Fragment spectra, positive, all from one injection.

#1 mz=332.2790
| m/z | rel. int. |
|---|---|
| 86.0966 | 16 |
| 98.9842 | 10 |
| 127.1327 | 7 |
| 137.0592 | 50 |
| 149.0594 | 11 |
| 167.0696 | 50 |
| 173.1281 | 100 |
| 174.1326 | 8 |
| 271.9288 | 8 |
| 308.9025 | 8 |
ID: Ion formula probably C18H38NO4+. This spectrum alone may not be enough to confirm it. Retention time: 399 s.

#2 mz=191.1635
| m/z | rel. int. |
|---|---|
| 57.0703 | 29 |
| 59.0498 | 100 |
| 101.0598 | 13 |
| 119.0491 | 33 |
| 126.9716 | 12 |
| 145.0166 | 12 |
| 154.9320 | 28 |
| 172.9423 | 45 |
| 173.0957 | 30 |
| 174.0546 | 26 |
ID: Ion formula probably C10H23O3+. Some main peaks are unassigned, so the spectrum may be mixed. Retention time: 400 s.

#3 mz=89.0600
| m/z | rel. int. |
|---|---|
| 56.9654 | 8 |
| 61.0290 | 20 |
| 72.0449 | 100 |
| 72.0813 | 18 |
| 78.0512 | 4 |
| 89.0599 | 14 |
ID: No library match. No formula scored well. Neutral losses: C2H4 to 61.0290. By mass alone: 61.0290 C2H5O2+. Retention time: 399 s.

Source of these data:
The study covers: Bacteria, Fungi
Acquired on: Q Exactive Plus
Study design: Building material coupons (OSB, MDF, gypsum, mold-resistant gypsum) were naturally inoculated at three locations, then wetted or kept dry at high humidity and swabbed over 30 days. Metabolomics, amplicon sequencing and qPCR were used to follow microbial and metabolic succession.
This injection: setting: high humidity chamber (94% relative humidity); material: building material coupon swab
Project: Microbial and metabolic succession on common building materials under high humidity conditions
Tags: metabolomics, built environment
Accession: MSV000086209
